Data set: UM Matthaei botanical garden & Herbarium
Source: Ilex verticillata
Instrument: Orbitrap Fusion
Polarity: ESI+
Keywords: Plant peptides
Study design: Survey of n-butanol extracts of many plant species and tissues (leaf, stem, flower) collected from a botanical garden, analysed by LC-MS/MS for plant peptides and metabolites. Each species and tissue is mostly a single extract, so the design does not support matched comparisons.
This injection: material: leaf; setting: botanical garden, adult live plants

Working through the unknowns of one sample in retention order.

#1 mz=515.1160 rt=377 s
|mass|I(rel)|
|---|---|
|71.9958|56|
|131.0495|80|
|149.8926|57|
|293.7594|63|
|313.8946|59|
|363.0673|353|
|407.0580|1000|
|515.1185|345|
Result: Tentative composition C23H24NaO12+. (p = 0.52).
Assigned peaks: 131.0495 C9H7O+; 363.0673 C15H16NaO9+; 407.0580 C16H16NaO11+; 515.1185 precursor

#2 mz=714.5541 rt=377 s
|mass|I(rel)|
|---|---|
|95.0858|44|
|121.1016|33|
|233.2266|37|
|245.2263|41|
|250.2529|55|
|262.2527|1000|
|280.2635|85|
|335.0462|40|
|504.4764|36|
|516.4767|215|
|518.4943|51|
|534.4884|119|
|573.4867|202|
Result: A weak lead: HexCer 34:2;O3, C40H75NO9, [M+H]+. (p = 0.62).
Assigned peaks: 95.0858 C7H11+; 245.2263 C18H29+; 250.2529 C17H32N+; 262.2527 C18H32N+; 280.2635 C18H34NO+; 516.4767 C34H62NO2+; 518.4943 C34H64NO2+; 534.4884 C34H64NO3+; 573.4867 C37H65O4+

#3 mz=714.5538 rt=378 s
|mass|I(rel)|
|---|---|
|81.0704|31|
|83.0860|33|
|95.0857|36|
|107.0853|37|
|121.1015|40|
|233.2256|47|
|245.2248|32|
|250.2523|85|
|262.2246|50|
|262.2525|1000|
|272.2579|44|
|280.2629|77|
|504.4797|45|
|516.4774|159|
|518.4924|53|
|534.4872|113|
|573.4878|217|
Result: A weak lead: HexCer 34:2;O3, C40H75NO9, [M+H]+. (p = 0.63).
Assigned peaks: 121.1015 C9H13+; 233.2256 C17H29+; 250.2523 C17H32N+; 262.2525 C18H32N+; 272.2579 C16H34NO2+; 280.2629 C18H34NO+; 504.4797 C33H62NO2+; 516.4774 C34H62NO2+; 518.4924 C34H64NO2+; 534.4872 C34H64NO3+; 573.4878 C37H65O4+

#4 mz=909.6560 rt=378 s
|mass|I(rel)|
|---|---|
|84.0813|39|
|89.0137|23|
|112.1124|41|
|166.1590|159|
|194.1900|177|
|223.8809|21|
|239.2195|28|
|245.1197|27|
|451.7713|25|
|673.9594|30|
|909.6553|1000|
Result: By mass alone: 166.1590 C11H20N+, 112.1124 C7H14N+, 84.0813 C5H10N+. Often a marker: 84.0813 (lysine or pipecolate immonium); isomers are possible.

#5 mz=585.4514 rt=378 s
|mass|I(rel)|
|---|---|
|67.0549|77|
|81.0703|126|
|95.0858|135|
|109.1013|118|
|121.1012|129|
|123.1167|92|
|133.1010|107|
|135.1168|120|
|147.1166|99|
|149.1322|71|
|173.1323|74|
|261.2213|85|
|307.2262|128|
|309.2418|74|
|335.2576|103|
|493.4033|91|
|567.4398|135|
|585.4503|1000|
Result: Tentative composition C37H61O5+.
Assigned peaks: 67.0549 C5H7+; 81.0703 C6H9+; 95.0858 C7H11+; 109.1013 C8H13+; 121.1012 C9H13+; 123.1167 C9H15+; 133.1010 C10H13+; 135.1168 C10H15+; 147.1166 C11H15+; 149.1322 C11H17+; 173.1323 C13H17+; 261.2213 C18H29O+; 307.2262 C19H31O3+; 309.2418 C19H33O3+; 335.2576 C21H35O3+; 493.4033 C34H53O2+ loss of C3H8O3; 567.4398 C37H59O4+ loss of H2O; 585.4503 precursor

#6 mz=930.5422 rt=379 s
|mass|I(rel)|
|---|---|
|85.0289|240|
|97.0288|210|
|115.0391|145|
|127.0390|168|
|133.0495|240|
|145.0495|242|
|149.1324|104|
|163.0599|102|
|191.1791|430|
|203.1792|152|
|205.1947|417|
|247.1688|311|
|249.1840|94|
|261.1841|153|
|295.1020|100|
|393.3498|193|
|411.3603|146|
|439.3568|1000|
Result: Tentatively CC1(C)CCC2(C(=O)O)CCC3(C)C(=CCC4C5(C)CCC(OC6OC(COC7OCC(O)C(O)C7O)C(O)C(O)C6OC6OC(CO)C(O)C(O)C6O)C(C)(C)C5CCC43C)C2C1 or a related isomer (C47H76O17, [M+NH4]+). Likely class: Prenol lipids. (p = 0.52).
Assigned peaks: 85.0289 C4H5O2+; 97.0288 C5H5O2+; 115.0391 C5H7O3+; 127.0390 C6H7O3+; 133.0495 C5H9O4+; 145.0495 C6H9O4+; 149.1324 C11H17+; 163.0599 C6H11O5+; 191.1791 C14H23+; 203.1792 C15H23+; 205.1947 C15H25+; 247.1688 C16H23O2+; 249.1840 C16H25O2+; 261.1841 C17H25O2+; 295.1020 C11H19O9+; 439.3568 C30H47O2+

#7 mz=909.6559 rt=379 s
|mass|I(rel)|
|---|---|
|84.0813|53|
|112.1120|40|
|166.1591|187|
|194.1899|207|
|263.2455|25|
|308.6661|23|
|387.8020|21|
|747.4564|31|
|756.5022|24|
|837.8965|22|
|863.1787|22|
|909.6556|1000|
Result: By mass alone: 166.1591 C11H20N+, 112.1120 C7H14N+, 84.0813 C5H10N+. Often a marker: 84.0813 (lysine or pipecolate immonium); isomers are possible.

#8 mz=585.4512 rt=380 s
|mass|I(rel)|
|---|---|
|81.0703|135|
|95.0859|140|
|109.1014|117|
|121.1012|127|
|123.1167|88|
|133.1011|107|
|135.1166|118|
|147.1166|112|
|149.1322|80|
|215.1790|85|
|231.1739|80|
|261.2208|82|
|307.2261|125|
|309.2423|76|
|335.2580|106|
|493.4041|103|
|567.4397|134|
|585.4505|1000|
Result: Tentative composition C37H61O5+.
Assigned peaks: 81.0703 C6H9+; 95.0859 C7H11+; 109.1014 C8H13+; 121.1012 C9H13+; 123.1167 C9H15+; 133.1011 C10H13+; 135.1166 C10H15+; 147.1166 C11H15+; 149.1322 C11H17+; 215.1790 C16H23+; 231.1739 C16H23O+; 261.2208 C18H29O+; 307.2261 C19H31O3+; 309.2423 C19H33O3+; 335.2580 C21H35O3+; 493.4041 C34H53O2+ loss of C3H8O3; 567.4397 C37H59O4+ loss of H2O; 585.4505 precursor
